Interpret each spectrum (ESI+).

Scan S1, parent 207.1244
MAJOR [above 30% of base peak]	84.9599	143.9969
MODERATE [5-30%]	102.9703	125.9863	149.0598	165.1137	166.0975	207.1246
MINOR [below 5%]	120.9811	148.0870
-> Tentative composition C10H15N4O+. This spectrum alone may not be enough to confirm it. Some main peaks are unassigned, so the spectrum may be mixed. Elutes at 4.0 min.

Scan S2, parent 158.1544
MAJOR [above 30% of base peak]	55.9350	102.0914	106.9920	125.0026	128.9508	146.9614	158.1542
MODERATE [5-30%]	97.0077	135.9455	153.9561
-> Tentative composition C9H20NO+. A better scan would help confirm this. Some main peaks are unassigned, so the spectrum may be mixed. Elutes at 4.0 min.

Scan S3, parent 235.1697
MAJOR [above 30% of base peak]	235.1694 [precursor]
MODERATE [5-30%]	57.0705 [C4H9+ from *C(C)(C)C]	88.0217	177.0547	179.1068 [C11H15O2+ from *c1cc(C=O)cc(C(C)(C)C)c1O]
MINOR [below 5%]	84.9598	98.8712	170.9591	195.0879	210.9527
-> [M+H]+ of C15H22O2, probably 3,5-Ditert-butyl-4-hydroxybenzaldehyde, CC(C)(C)c1cc(C=O)cc(C(C)(C)C)c1O. A better scan would help confirm this. Confidence 0.70. Elutes at 4.0 min.
Structure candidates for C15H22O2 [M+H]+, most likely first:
  3,5-Ditert-butyl-4-hydroxybenzaldehyde, CC(C)(C)c1cc(C=O)cc(C(C)(C)C)c1O 70%
  3,5-Di-tert-butylsalicylaldehyde, CC(C)(C)c1cc(C=O)c(O)c(C(C)(C)C)c1 12%
  other 18%

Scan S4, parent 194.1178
MAJOR [above 30% of base peak]	135.0441 [C8H7O2+ loss of C3H9N]	194.1176 [precursor]
MODERATE [5-30%]	58.0656 [C3H8N+ loss of C8H8O2]	138.0662
MINOR [below 5%]	57.0704 [C4H9+ loss of C7H7NO2]	89.0597	107.0491	107.9600	109.9587	136.0476
-> Likely formula C11H16NO2 ([M]+, ion C11H16NO2+). Confidence 0.84. Elutes at 4.1 min.
Structure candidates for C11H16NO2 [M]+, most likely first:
  (4-carboxyphenyl)methyl-trimethylazanium, C[N+](C)(C)Cc1ccc(C(=O)O)cc1 55%
  (3-carboxyphenyl)methyl-trimethylazanium, C[N+](C)(C)Cc1cccc(C(=O)O)c1 6%
  other 39%

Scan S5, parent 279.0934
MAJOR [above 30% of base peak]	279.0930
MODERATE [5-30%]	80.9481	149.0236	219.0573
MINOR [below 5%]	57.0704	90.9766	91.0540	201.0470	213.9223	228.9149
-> Tentative composition C18H16OP+. Elutes at 4.1 min.

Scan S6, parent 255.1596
MAJOR [above 30% of base peak]	195.1380 [C12H19O2+ loss of C2H4O2]	232.9283
MODERATE [5-30%]	57.0704 [C4H9+ loss of C10H14O4]	84.9598	109.1013 [C8H13+ loss of C6H10O4]	139.0753 [C8H11O2+ loss of C6H12O2]	151.1485 [C11H19+ loss of C3H4O4]	176.9384	196.1410	204.9334
-> Likely formula C14H22O4 ([M+H]+, ion C14H23O4+). Confidence 0.89. Elutes at 4.1 min.

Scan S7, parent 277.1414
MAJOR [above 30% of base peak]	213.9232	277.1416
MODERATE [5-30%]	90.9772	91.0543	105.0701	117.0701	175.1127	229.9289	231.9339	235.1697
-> Composition C14H22NaO4+; not identified further. This ion alone may not settle the call. Elutes at 4.2 min.

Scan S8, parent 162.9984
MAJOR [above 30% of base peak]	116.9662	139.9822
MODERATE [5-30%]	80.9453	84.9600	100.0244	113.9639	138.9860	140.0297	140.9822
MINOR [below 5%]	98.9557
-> Likely inorganic or metal-containing ion. Confidence 0.80. Elutes at 4.2 min.

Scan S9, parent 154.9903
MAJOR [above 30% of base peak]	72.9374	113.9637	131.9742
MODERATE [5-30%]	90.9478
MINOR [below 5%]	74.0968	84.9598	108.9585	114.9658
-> Likely inorganic or metal-containing ion. Confidence 0.80. Elutes at 4.3 min.

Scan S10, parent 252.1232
MAJOR [above 30% of base peak]	196.0604 [C9H10NO4+ loss of C4H8]	224.0919 [C11H14NO4+ loss of C2H4]	252.1227 [precursor]
MODERATE [5-30%]	80.9481	104.1070 [C5H14NO+ loss of C8H4O3]	225.0955
MINOR [below 5%]	71.0859 [C5H11+ loss of C8H7NO4]	95.0859 [C7H11+ loss of C6H7NO4]	152.0065	197.0641
-> [M+H]+ of C13H17NO4, probably CCOC(=O)c1cc(C(=O)OCC)c(C)nc1C. Confidence 0.74. Elutes at 4.4 min.
Structure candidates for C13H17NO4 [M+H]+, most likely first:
  CCOC(=O)c1cc(C(=O)OCC)c(C)nc1C 74%
  other 26%

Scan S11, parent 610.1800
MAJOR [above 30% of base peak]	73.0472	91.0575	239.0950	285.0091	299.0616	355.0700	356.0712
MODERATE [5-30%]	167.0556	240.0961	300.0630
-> Likely siloxane background ion. Confidence 0.95. Elutes at 4.4 min.

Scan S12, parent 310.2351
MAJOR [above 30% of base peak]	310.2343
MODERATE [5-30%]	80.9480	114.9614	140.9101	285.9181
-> Composition C16H33NNaO3+; not identified further. This ion alone may not settle the call. Elutes at 4.4 min.

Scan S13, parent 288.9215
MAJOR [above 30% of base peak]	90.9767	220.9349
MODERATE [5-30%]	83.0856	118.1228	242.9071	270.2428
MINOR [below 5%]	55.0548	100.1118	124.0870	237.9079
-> Likely inorganic or metal-containing ion. A better scan would help confirm this. Confidence 0.78. Elutes at 4.4 min.

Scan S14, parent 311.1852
MAJOR [above 30% of base peak]	209.1172 [C12H17O3+ loss of C5H10O2]	237.1121 [C13H17O4+ loss of C4H10O]
MODERATE [5-30%]	57.0704 [C4H9+]	153.0551 [C8H9O3+ loss of C9H18O2]	210.1207	238.1149	255.1235 [C13H19O5+ loss of C4H8]	311.1844 [precursor]
MINOR [below 5%]	191.1074 [C12H15O2+ loss of C5H12O3]	288.9272
-> Likely formula C17H26O5 ([M+H]+, ion C17H27O5+). Confidence 0.81. Elutes at 4.5 min.

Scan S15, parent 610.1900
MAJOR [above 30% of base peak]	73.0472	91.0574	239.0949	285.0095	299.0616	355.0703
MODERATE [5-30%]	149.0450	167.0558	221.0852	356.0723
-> Likely siloxane background ion. Confidence 0.95. Elutes at 4.6 min.

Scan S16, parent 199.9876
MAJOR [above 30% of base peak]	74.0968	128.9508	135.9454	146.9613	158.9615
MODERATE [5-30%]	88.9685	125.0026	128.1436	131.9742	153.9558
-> Likely inorganic or metal-containing ion. Confidence 0.80. Elutes at 4.6 min.

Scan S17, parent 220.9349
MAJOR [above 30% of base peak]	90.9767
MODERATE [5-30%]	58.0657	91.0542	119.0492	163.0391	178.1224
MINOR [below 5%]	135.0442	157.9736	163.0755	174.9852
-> Unknown. Elutes at 4.6 min.

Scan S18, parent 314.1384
MAJOR [above 30% of base peak]	268.0966 [C16H14NO3+ loss of C2H6O]	286.1069 [C16H16NO4+ loss of C2H4]
MODERATE [5-30%]	248.9007	269.1000	287.1106
MINOR [below 5%]	266.9112
-> [M+H]+ of C18H19NO4, probably Coumarin 314, CCOC(=O)c1cc2cc3c4c(c2oc1=O)CCCN4CCC3. A better scan would help confirm this. Confidence 0.84. Elutes at 4.6 min.
Structure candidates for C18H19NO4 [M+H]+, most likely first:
  Coumarin 314, CCOC(=O)c1cc2cc3c4c(c2oc1=O)CCCN4CCC3 84%
  other 16%

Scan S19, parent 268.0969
MAJOR [above 30% of base peak]	268.0966 [precursor]
MODERATE [5-30%]	212.1069 [C14H14NO+ loss of C2O2]
MINOR [below 5%]	57.0704	80.9480	81.0701 [C6H9+ loss of C10H5NO3]	95.0853	136.0618	184.1125 [C13H14N+ loss of C3O3]	204.9335	213.1104
-> Composition C16H14NO3+; not identified further. A better scan would help confirm this. Confidence 0.90. Elutes at 4.6 min.
Structure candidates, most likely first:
  Coumarin 343, O=C(O)c1cc2cc3c4c(c2oc1=O)CCCN4CCC3 as [M+H-H2O]+ 20%
  1-(4-methoxyphenyl)-4-phenylazetidine-2,3-dione, COc1ccc(N2C(=O)C(=O)C2c2ccccc2)cc1 as [M+H]+ 3%
  other 77%

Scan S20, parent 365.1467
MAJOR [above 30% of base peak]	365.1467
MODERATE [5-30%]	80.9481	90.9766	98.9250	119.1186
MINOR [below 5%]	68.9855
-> Composition C19H22N2NaO4+; not identified further. This ion alone may not settle the call. Elutes at 4.7 min.

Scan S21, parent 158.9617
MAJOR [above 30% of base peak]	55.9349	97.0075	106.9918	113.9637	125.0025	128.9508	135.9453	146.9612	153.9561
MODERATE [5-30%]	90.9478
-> Likely inorganic or metal-containing ion. Confidence 0.80. Elutes at 4.7 min.

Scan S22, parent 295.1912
MAJOR [above 30% of base peak]	57.0704 [C4H9+]	85.0285 [C4H5O2+]	90.9767	101.0236 [C4H5O3+ loss of C13H22O]	175.1116 [C12H15O+ loss of C5H12O3]	221.1175 [C13H17O3+ loss of C4H10O]	295.1891 [precursor]
MODERATE [5-30%]	80.9481	139.1118 [C9H15O+ loss of C8H12O3]	193.1223 [C12H17O2+ loss of C5H10O2]
-> Likely formula C17H26O4 ([M+H]+, ion C17H27O4+). Confidence 0.85. Elutes at 4.8 min.

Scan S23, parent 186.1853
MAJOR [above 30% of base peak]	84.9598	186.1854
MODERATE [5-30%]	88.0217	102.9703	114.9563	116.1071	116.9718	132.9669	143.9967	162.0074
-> Likely formula C11H23NO ([M+H]+, ion C11H24NO+). Some main peaks are unassigned, so the spectrum may be mixed. Elutes at 4.8 min.

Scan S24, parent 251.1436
MAJOR [above 30% of base peak]	80.9480	105.0336 [C7H5O+ loss of C11H14]	129.0697 [C10H9+ loss of C8H10O]	131.0857 [C10H11+ loss of C8H8O]
MODERATE [5-30%]	91.0542 [C7H7+ loss of C11H12O]	104.1072	117.0699 [C9H9+ loss of C9H10O]	152.0067	195.1016	251.1436 [precursor]
-> Likely formula C18H18O ([M+H]+, ion C18H19O+). A better scan would help confirm this. Confidence 0.81. Elutes at 4.9 min.

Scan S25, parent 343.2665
MAJOR [above 30% of base peak]	95.0160 [C2H7O2S+]	325.2569 [C20H37OS+ loss of H2O]
MODERATE [5-30%]	77.0057 [C2H5OS+]	80.9481	81.0700 [C6H9+]	82.9451	89.0599	95.0856 [C7H11+]	109.1012 [C8H13+]	133.0860
-> Tentative composition C20H39O2S+. Confidence 0.62. Elutes at 4.9 min.
Structure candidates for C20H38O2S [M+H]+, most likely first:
  CCCCCC=CCC=CCCCCCCCCS(=O)CCO (in silico) 16%
  other 84%

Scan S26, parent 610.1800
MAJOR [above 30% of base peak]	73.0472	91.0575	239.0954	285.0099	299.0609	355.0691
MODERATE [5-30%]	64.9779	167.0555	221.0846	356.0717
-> Likely siloxane background ion. Confidence 0.95. Elutes at 4.9 min.

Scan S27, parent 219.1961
MAJOR [above 30% of base peak]	55.0548 [C4H7+ loss of C8H20O3]	57.0704 [C4H9+ loss of C8H18O3]	82.9452	89.0598	101.0962 [C6H13O+ loss of C6H14O2]
MODERATE [5-30%]	83.0857 [C6H11+ loss of C6H16O3]	90.9770	107.0705 [C4H11O3+ loss of C8H16]	172.9525	203.1427
-> Tentatively 1-[2-(2-butoxyethoxy)ethoxy]butane, CCCCOCCOCCOCCCC (C12H26O3, [M+H]+). A better scan would help confirm this. Confidence 0.66. Elutes at 5.0 min.
Structure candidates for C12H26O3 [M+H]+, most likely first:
  1-[2-(2-butoxyethoxy)ethoxy]butane, CCCCOCCOCCOCCCC 66%
  other 34%

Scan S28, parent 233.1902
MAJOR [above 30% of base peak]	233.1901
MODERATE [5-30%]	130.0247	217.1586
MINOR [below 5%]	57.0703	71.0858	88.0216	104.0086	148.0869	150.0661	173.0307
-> Tentative composition C16H25O+. This spectrum alone may not be enough to confirm it. Elutes at 5.0 min.

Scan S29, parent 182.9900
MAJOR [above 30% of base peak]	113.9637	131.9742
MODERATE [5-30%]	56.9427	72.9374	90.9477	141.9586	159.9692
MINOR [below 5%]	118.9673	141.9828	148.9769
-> Likely inorganic or metal-containing ion. Confidence 0.80. Elutes at 5.0 min.

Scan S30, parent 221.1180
MAJOR [above 30% of base peak]	57.0704 [C4H9+ loss of C9H8O3]	58.0657	90.9767	119.0493 [C8H7O+ loss of C5H10O2]	147.0440 [C9H7O2+ loss of C4H10O]	165.0550 [C9H9O3+ loss of C4H8]	178.1223
MODERATE [5-30%]	91.0542 [C7H7+ loss of C6H10O3]	163.0393 [C9H7O3+ loss of C4H10]	221.1178 [precursor]
-> Likely formula C13H16O3 ([M+H]+, ion C13H17O3+). Confidence 0.89. Elutes at 5.0 min.
Structure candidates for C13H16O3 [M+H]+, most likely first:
  3-(4-butoxyphenyl)prop-2-enoic acid, CCCCOc1ccc(C=CC(=O)O)cc1 9%
  3-[4-(2-methylpropoxy)phenyl]prop-2-enoic acid, CC(C)COc1ccc(C=CC(=O)O)cc1 7%
  3-(3-tert-butyl-4-hydroxyphenyl)prop-2-enoic acid, CC(C)(C)c1cc(C=CC(=O)O)ccc1O 3%
  other 81%

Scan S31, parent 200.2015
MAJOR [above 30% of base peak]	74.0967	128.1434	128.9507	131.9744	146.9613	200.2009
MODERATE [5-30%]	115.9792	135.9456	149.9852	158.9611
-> Likely formula C12H25NO ([M+H]+, ion C12H26NO+). Some main peaks are unassigned, so the spectrum may be mixed. Elutes at 5.0 min.

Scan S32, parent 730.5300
MAJOR [above 30% of base peak]	59.0496 [C3H7O+]	115.0755 [C6H11O2+]	117.0909 [C6H13O2+]
MODERATE [5-30%]	57.0340 [C3H5O+]	97.0648 [C6H9O+]	175.1328 [C9H19O3+]
MINOR [below 5%]	64.9777	66.0909	99.0810	233.1756
-> Tentative composition C36H76NO13+. Confidence 0.67. Elutes at 5.1 min.
Structure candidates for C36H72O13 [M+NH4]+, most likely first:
  CC(O)COC(C)COC(C)COC(C)COC(C)COC(C)COC(C)COC(C)COC(C)COC(C)COC(C)COCC1CO1 (in silico) 12%
  other 88%

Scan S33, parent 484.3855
MAJOR [above 30% of base peak]	71.0859 [C5H11+]	85.1012 [C6H13+]	89.0598 [C4H9O2+]	133.0861 [C6H13O3+]
MODERATE [5-30%]	57.0703 [C4H9+]	64.9778	117.0906 [C6H13O2+]	177.1120 [C8H17O4+]	327.2014 [C14H31O8+ loss of C10H23N]	422.3121 [C21H44NO7+ loss of C3H10O]
-> Tentatively CCCCCCCCCCOCCOCCOCCOCCOCCOCCOCCO or a related isomer (C24H50O8, [M+NH4]+). Confidence 0.65. Elutes at 5.1 min.
Structure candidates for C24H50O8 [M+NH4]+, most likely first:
  CCCCCCCCCCOCCOCCOCCOCCOCCOCCOCCO 65%
  other 35%

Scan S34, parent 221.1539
MAJOR [above 30% of base peak]	57.0704 [C4H9+ from *C(C)(C)C]
MODERATE [5-30%]	58.0658	90.9767	111.9683	119.0490 [C8H7O+ loss of C6H14O]	137.0599 [C8H9O2+ loss of C6H12]	137.0962 [C9H13O+ loss of C5H8O]	163.0394	165.0912 [C10H13O2+ from *C1=CC(=O)C=C(C(C)(C)C)C1=O]	178.1227
-> [M+H]+ of C14H20O2, probably 2,6-Di-tert-butyl-1,4-benzoquinone, CC(C)(C)C1=CC(=O)C=C(C(C)(C)C)C1=O. Confidence 0.82. Elutes at 5.1 min.
Structure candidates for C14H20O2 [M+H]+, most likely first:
  2,6-Di-tert-butyl-1,4-benzoquinone, CC(C)(C)C1=CC(=O)C=C(C(C)(C)C)C1=O 82%
  CC(C)(C)C1=CC(=O)C(C(C)(C)C)=CC1=O 7%
  other 11%

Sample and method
Mass spectrometer: Q Exactive
Run details: run type: blank
Study: ONR MouseStudy
Accession: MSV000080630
